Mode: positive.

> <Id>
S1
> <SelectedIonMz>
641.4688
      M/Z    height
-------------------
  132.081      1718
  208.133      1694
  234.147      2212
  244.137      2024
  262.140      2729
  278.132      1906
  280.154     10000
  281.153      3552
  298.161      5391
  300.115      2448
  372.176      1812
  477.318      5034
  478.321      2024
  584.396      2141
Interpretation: Fragments with one fitting formula: 132.081 C9H10N+. No confident formula. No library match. RT = 589 s

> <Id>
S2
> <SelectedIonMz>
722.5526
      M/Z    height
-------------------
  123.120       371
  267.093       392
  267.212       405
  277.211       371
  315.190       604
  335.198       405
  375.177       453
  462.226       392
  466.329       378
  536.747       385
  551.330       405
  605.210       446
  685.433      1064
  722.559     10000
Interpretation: Ion formula C40H77NNaO8+; adduct and structure open. Another ion of the same compound would help confirm this. RT = 663 s

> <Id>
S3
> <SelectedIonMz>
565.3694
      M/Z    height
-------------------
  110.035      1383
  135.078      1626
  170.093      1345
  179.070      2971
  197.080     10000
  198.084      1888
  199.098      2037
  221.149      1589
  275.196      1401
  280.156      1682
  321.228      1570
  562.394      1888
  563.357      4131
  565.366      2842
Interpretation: No confident formula. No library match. RT = 588 s

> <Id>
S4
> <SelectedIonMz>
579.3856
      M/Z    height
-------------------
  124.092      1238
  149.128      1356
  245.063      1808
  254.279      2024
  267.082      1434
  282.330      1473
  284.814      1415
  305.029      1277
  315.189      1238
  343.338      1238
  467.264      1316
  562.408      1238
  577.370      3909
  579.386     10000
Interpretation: Fragments with one fitting formula: 149.128 C6H17N2O2+. No confident formula. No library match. RT = 603 s

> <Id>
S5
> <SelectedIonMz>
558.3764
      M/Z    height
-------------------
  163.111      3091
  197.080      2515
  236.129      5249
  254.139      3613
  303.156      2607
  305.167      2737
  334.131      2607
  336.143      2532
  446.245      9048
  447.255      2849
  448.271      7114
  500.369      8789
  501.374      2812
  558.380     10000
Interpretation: No confident formula. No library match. RT = 588 s

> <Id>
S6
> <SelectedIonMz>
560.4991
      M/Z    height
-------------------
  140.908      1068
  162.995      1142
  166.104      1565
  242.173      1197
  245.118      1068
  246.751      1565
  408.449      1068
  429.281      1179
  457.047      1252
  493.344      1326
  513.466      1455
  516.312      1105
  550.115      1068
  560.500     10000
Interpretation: Ion formula C34H67NNaO3+; adduct and structure open. Another ion of the same compound would help confirm this. RT = 771 s

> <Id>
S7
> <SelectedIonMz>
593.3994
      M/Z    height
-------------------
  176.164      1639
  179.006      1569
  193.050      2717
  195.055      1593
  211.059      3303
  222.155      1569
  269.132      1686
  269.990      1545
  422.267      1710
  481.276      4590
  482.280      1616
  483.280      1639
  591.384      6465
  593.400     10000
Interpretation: Ion formula probably C32H58NaO8+. A better scan would help confirm this. RT = 615 s

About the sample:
Source: Mus musculus
Instrument: maXis
Method: extraction ethanol-water (9:1); C18 positive ESI
Health: healthy
Sex: female
Genotype: specific pathogen free
Extract: ethanol-water (9:1)
Dataset: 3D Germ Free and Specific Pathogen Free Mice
